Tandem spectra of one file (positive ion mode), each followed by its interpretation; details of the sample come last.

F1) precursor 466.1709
466.1708 ... 100.0% C22H28NO10+ precursor
425.8197 ... 2.8%
394.2742 ... 2.4%
322.1299 ... 4.4% C16H20NO6+
277.9117 ... 2.4%
243.0017 ... 2.4%
234.1253 ... 3.9%
187.0616 ... 2.4%
160.0757 ... 76.5% C10H10NO+
145.0493 ... 4.2% C6H9O4+
142.0655 ... 7.4% C10H8N+
127.0392 ... 12.2% C6H7O3+
85.0290 ... 7.0% C4H5O2+
-> Ion C22H28NO10+, likely [M+H]+ of C22H27NO10; structure open. Estimated probability 0.83. RT = 191 s.
Ranked candidates for C22H27NO10 [M+H]+: CC(O)(CC(=O)O)CC(=O)OCC1OC(OCc2ccc3ccccc3n2)C(O)C(O)C1O (in silico) 15%; none of these 85%

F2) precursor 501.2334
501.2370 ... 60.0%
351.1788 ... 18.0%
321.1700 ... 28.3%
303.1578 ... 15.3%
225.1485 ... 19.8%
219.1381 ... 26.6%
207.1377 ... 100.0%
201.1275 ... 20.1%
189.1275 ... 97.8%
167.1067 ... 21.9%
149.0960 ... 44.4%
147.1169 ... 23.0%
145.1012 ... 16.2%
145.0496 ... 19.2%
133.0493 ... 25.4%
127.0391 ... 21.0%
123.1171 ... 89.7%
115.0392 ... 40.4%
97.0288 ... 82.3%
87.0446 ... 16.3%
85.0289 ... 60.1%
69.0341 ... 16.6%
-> Precursor loses C6H12O6 to 321.1700. Candidate ion formulas, none certain: C24H37O11+ 0.88. Assuming C24H37O11+: assigned ions: 351.1788 C19H27O6+, 321.1700 C18H25O5+, 303.1578 C18H23O4+, 225.1485 C13H21O3+, 219.1381 C14H19O2+, 207.1377 C13H19O2+, 201.1275 C14H17O+, 189.1275 C13H17O+, 167.1067 C10H15O2+, 149.0960 C10H13O+, 147.1169 C11H15+, 145.1012 C11H13+, 145.0496 C6H9O4+, 133.0493 C5H9O4+, 127.0391 C6H7O3+, 123.1171 C9H15+, 115.0392 C5H7O3+, 97.0288 C5H5O2+, 87.0446 C4H7O2+, 85.0289 C4H5O2+, 69.0341 C4H5O+. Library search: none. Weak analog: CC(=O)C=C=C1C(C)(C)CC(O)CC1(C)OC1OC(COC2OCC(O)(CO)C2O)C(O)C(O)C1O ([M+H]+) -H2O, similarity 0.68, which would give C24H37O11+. RT = 222 s

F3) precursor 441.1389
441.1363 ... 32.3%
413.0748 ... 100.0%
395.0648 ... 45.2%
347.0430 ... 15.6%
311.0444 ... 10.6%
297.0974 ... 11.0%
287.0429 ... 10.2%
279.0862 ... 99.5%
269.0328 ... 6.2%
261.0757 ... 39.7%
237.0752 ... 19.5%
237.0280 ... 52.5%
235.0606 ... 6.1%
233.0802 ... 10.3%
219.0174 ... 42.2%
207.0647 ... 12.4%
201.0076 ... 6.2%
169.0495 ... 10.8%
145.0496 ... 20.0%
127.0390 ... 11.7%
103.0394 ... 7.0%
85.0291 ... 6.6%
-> Ion formula probably C20H25O11+. RT = 211 s

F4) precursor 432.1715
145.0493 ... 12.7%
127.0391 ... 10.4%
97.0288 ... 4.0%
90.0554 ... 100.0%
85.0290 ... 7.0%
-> Candidate ion formulas, none certain: C15H30NO13+ 0.83. Assuming C15H30NO13+: fragment formulas: 145.0493 C6H9O4+, 127.0391 C6H7O3+, 85.0290 C4H5O2+. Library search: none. RT = 110 s

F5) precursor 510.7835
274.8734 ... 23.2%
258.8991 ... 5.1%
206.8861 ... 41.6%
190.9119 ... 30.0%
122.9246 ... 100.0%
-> Likely inorganic or metal-containing ion. Estimated probability 0.80. RT = 107 s

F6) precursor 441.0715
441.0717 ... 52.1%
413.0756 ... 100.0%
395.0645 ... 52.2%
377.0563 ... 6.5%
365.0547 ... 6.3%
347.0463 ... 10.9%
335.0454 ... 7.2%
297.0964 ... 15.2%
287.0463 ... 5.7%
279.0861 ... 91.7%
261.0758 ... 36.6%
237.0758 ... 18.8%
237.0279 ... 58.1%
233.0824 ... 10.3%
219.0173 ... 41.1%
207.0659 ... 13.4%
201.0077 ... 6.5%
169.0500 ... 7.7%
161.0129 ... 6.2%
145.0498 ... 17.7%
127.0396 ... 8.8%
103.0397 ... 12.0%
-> Precursor loses CO to 413.0756. Small ions: 127.0396 C6H7O3+, 103.0397 C4H7O3+. Candidate ion formulas, none certain: C16H17N4O9S+ 0.24. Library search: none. RT = 210 s

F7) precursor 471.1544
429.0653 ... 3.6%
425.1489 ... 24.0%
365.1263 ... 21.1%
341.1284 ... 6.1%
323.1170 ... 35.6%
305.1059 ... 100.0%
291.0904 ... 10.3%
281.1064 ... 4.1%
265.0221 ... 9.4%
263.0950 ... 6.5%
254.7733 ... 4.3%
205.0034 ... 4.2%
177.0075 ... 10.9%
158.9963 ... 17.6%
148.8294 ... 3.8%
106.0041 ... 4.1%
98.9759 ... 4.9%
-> Probably not a sample metabolite as such: iron adduct ion, FeC18H31N4O7+. Estimated probability 0.54. RT = 236 s

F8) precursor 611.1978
611.1953 ... 6.7% C28H35O15+ precursor
352.0234 ... 4.1%
317.1021 ... 100.0% C17H17O6+
299.0913 ... 98.6% C17H15O5+
299.0575 ... 5.4%
271.0958 ... 11.6% C16H15O4+
211.0596 ... 4.8% C10H11O5+
209.0436 ... 4.8% C10H9O5+
193.0496 ... 10.4% C10H9O4+
157.8988 ... 3.4%
113.8538 ... 3.4%
107.0494 ... 65.2% C7H7O+
87.0901 ... 3.3%
-> Ion C28H35O15+, likely [M+H]+ of C28H34O15; structure open. Estimated probability 0.79. RT = 233 s

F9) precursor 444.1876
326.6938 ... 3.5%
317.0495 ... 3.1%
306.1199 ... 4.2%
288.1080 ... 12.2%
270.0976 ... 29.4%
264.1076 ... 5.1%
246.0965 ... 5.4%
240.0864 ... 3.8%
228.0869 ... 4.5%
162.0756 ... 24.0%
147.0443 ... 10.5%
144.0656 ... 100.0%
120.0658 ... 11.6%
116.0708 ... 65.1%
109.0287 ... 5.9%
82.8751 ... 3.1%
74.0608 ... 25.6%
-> Candidate ion formulas, none certain: C20H30NO10+ 0.53. Assuming C20H30NO10+: fragment formulas: 306.1199 C12H20NO8+, 288.1080 C12H18NO7+, 270.0976 C12H16NO6+, 264.1076 C10H18NO7+, 246.0965 C10H16NO6+, 228.0869 C10H14NO5+, 162.0756 C6H12NO4+, 147.0443 C9H7O2+, 109.0287 C6H5O2+. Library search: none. RT = 209 s

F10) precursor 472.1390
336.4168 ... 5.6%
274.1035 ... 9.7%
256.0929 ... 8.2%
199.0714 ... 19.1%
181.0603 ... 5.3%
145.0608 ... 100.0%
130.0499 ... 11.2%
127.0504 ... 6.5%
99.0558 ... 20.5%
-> Small ions: 145.0608 C5H9N2O3+, 130.0499 C5H8NO3+, 127.0504 C5H7N2O2+, 99.0558 C4H7N2O+. Candidate ion formulas, none certain: C19H26N3O9S+ 0.18. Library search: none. RT = 222 s

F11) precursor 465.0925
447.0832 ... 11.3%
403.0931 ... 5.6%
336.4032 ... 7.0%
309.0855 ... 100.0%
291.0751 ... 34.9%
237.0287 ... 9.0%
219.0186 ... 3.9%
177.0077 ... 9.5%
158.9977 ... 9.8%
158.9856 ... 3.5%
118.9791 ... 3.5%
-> Precursor loses H2O to 447.0832. Candidate ion formulas, none certain: C15H21N4O11S+ 0.12. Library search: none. RT = 135 s

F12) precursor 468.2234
425.7755 ... 4.2%
337.1013 ... 3.1%
336.4110 ... 3.6%
306.1720 ... 3.3%
288.1592 ... 100.0% C17H22NO3+
270.1487 ... 23.8% C17H20NO2+
165.1277 ... 8.0% C11H17O+
164.0699 ... 15.1% C9H10NO2+
147.0441 ... 79.3% C9H7O2+
145.0500 ... 3.7%
142.1224 ... 8.2% C8H16NO+
124.1124 ... 3.4%
109.1016 ... 4.2% C8H13+
107.0858 ... 4.4% C8H11+
-> Ion formula probably C23H34NO9+. Estimated probability 0.58. RT = 214 s

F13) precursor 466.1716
466.1698 ... 90.4% C22H28NO10+ precursor
459.1584 ... 4.0%
448.1615 ... 4.1% C22H26NO9+ (H2O lost)
414.4806 ... 3.9%
404.1759 ... 5.9%
381.1751 ... 3.6%
363.1662 ... 19.1%
322.1290 ... 6.0% C16H20NO6+
303.9817 ... 3.2%
294.7798 ... 3.1%
234.1231 ... 20.7%
160.0756 ... 100.0% C10H10NO+
145.0501 ... 9.0% C6H9O4+
144.0809 ... 3.7%
142.0656 ... 12.5% C10H8N+
137.0602 ... 3.5%
127.0393 ... 17.4% C6H7O3+
118.8508 ... 3.5%
103.0392 ... 6.8% C4H7O3+
97.0291 ... 4.5% C5H5O2+
85.0292 ... 8.1% C4H5O2+
-> Ion C22H28NO10+, likely [M+H]+ of C22H27NO10; structure open. Estimated probability 0.82. RT = 116 s.
Ranked candidates for C22H27NO10 [M+H]+: CC(O)(CC(=O)O)CC(=O)OCC1OC(OCc2ccc3ccccc3n2)C(O)C(O)C1O (in silico) 15%; none of these 85%

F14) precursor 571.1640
571.1614 ... 59.6% C23H32NaO15+ precursor
501.0034 ... 3.1%
409.1100 ... 100.0% C17H22NaO10+
336.3925 ... 3.7%
336.3565 ... 5.9%
203.0526 ... 10.4% C6H12NaO6+
185.0416 ... 8.7% C6H10NaO5+
-> [M+Na]+ of C23H32O15; probably Sibiricose A6, COc1cc(C=CC(=O)OC2C(O)C(CO)OC2(CO)OC2OC(CO)C(O)C(O)C2O)cc(OC)c1O or a near isomer. Estimated probability 0.78. RT = 234 s

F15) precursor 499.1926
337.2778 ... 8.9%
336.2755 ... 3.2%
319.2664 ... 3.9%
319.1286 ... 100.0% C16H19N2O5+
301.1181 ... 39.7% C16H17N2O4+
289.1175 ... 9.2% C15H17N2O4+
283.1077 ... 20.3%
271.1075 ... 8.5% C15H15N2O3+
194.0456 ... 5.0% C9H8NO4+
182.0448 ... 4.4% C8H8NO4+
166.0495 ... 8.0% C8H8NO3+
152.0705 ... 13.4% C8H10NO2+
126.0912 ... 7.1% C7H12NO+
-> Ion C22H31N2O11+, likely [M+H]+ of C22H30N2O11; structure open. Estimated probability 0.86. RT = 234 s

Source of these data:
Source: Sansevieria cylindrica
Mass spectrometer: Orbitrap Fusion
Material: leaf
Setting: botanical garden, adult live plants
Dataset: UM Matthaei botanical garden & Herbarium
Tags: Plant peptides
